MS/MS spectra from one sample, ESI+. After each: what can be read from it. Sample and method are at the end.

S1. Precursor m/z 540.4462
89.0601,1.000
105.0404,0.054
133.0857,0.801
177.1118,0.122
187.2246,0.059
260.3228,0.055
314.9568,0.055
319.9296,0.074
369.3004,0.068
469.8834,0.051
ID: [M+NH4]+ of C28H58O8; a weak lead is CCCCCCCCCCCCCCOCCOCCOCCOCCOCCOCCOCCO or something close to it. Class: Organooxygen compounds. Confidence 0.52. Retention time: 462 s. CE 30.
Candidates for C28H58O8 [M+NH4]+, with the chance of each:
CCCCCCCCCCCCCCOCCOCCOCCOCCOCCOCCOCCO, p=35%
other, p=65%

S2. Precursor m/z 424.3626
57.0705,0.151 [C4H9+]
82.8655,0.125
89.0600,1.000
120.0684,0.132
133.0858,0.575
148.9651,0.121
329.7882,0.137
344.2528,0.138
ID: [M+NH4]+ of C22H46O6; a weak lead is Laureth-5, CCCCCCCCCCCCOCCOCCOCCOCCOCCO or something close to it. Confidence 0.69. Retention time: 464 s. CE 30.
Candidates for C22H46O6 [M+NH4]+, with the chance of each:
Laureth-5, CCCCCCCCCCCCOCCOCCOCCOCCOCCO, p=16%
other, p=84%

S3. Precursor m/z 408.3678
81.0190,0.402 [CH5O4+]
89.0599,1.000
104.0014,0.209
133.0858,0.611
195.1220,0.499 [C8H19O5+]
250.1774,0.207
270.7914,0.175
310.1496,0.210
315.1046,0.185
324.0666,0.202
ID: Ion C22H50NO5+, likely [M+NH4]+ of C22H46O5; structure open. Class: Organooxygen compounds. A better scan would help confirm this. Confidence 0.79. Retention time: 465 s. CE 30.
Candidates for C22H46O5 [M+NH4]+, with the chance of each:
2-[2-[2-(2-tetradecoxyethoxy)ethoxy]ethoxy]ethanol, CCCCCCCCCCCCCCOCCOCCOCCOCCO, p=24%
other, p=76%

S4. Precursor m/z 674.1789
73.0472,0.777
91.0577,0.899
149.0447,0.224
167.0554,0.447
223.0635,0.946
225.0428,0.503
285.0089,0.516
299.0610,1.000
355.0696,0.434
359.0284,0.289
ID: Fragments with one fitting formula: 149.0447 C5H9O5+. Retention time: 464 s. CE 30.

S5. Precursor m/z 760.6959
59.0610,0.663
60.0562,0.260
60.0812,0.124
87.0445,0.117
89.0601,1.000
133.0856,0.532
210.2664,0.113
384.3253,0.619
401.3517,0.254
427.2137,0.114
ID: Fragments with one fitting formula: 133.0856 C6H13O3+, 89.0601 C4H9O2+, 87.0445 C4H7O2+, 60.0812 C3H10N+. Retention time: 464 s. CE 30.

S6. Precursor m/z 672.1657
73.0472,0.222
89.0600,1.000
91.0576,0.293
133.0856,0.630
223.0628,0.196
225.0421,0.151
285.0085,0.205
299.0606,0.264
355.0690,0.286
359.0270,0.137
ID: Reads as siloxane background ion. Confidence 0.95. The spectrum may be mixed. Retention time: 465 s. CE 30.

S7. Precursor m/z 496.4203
89.0600,1.000
133.0858,0.723
161.9772,0.066
177.1118,0.156
283.1745,0.076 [C12H27O7+]
ID: Ion C26H58NO7+, likely [M+NH4]+ of C26H54O7; structure open. Class: Organooxygen compounds. Confidence 0.90. Retention time: 462 s. CE 30.
Candidates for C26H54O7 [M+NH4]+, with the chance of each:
3,6,9,12,15,18-Hexaoxadotriacontan-1-ol, CCCCCCCCCCCCCCOCCOCCOCCOCCOCCOCCO, p=30%
CCCCCCCCCCCCC(C)OCCOCCOCCOCCOCCOCCO (in silico), p=7%
other, p=63%

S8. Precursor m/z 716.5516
64.0787,0.096
89.0600,1.000 [C4H9O2+]
133.0858,0.532 [C6H13O3+]
152.9514,0.079
177.1118,0.119 [C8H17O4+]
221.7573,0.082
238.2934,0.068
436.6601,0.078
540.9087,0.076
699.7139,0.078
ID: Ion formula probably C36H78NO12+. The call may need more than this one scan. Confidence 0.65. Retention time: 463 s. CE 30.
Candidates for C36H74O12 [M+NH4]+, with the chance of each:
CCCCCCCCCCCCCCOCCOCCOCCOCCOCCOCCOCCOCCOCCOCCOCCO, p=25%
other, p=75%

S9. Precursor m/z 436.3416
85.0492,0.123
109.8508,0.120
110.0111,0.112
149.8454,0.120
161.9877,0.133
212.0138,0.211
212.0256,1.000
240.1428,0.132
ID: Ion formula probably C26H46NO4+. Retention time: 463 s. CE 30.

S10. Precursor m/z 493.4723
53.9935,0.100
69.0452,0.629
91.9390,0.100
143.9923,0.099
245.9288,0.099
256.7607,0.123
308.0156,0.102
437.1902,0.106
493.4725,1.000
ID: Fragments with one fitting formula: 69.0452 C3H5N2+. Tentative formulas, best first: C31H61N2O2+ (26% of fragment height). Retention time: 463 s. CE 30.

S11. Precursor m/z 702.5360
89.0600,0.290 [C4H9O2+]
105.0700,0.177 [C8H9+]
117.0699,0.132 [C9H9+]
131.0854,0.164 [C10H11+]
133.0857,0.212 [C6H13O3+]
356.3022,0.131
384.3250,0.720
385.3283,1.000
401.3515,0.161
402.3547,0.186
ID: Ion formula probably C35H76NO12+. The call may need more than this one scan. Confidence 0.67. The spectrum may be mixed. Retention time: 464 s. CE 30.
Candidates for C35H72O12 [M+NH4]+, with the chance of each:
CCCCCCCCCCCCCOCCOCCOCCOCCOCCOCCOCCOCCOCCOCCOCCO, p=38%
other, p=62%

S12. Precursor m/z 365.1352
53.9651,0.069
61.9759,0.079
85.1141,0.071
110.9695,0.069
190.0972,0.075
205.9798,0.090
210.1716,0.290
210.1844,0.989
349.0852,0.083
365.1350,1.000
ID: Ion formula probably C20H22NaO5+. This ion alone may not settle the call. Some main peaks are unassigned, so the spectrum may be mixed. Retention time: 462 s. CE 30.

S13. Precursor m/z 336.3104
57.0705,0.361 [C4H9+]
71.0860,0.261 [C5H11+]
89.0602,1.000
151.0963,0.471 [C6H15O4+]
161.9695,0.284
183.0406,0.310
219.7428,0.244
220.0562,0.255
238.8354,0.249
300.0904,0.259
ID: [M+NH4]+ of C18H38O4; probably Triethylene Glycol Monododecyl Ether, CCCCCCCCCCCCOCCOCCOCCO or a near isomer. Confidence 0.71. Retention time: 463 s. CE 30.
Candidates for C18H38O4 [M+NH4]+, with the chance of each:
Triethylene Glycol Monododecyl Ether, CCCCCCCCCCCCOCCOCCOCCO, p=71%
other, p=29%

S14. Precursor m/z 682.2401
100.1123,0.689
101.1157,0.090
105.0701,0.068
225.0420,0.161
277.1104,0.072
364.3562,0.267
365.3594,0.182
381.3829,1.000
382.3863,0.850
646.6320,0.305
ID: Fragments with one fitting formula: 105.0701 C8H9+, 100.1123 C6H14N+. The spectrum may be mixed. Retention time: 464 s. CE 30.

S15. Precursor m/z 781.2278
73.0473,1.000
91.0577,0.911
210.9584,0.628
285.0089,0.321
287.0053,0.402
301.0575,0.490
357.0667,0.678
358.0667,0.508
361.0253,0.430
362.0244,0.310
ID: No confident match or formula. The spectrum may be mixed. Retention time: 462 s. CE 30.

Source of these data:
MS platform: Thermo Q Exactive HF-X Orbitrap
Study design: Lipidomics of plasma lipoprotein fractions separated by size exclusion chromatography from transgenic mice carrying human PNPLA3 I148M or wild-type PNPLA3. The aim is to compare triglyceride abundance across VLDL fractions to assess VLDL secretion differences.
Run type: pooled QC
Method: reversed phase C30, polarity switching
This injection: sec fraction: QC Pool; sample source: Plasma VLDL Fraction; material: Blood (plasma)
Dataset: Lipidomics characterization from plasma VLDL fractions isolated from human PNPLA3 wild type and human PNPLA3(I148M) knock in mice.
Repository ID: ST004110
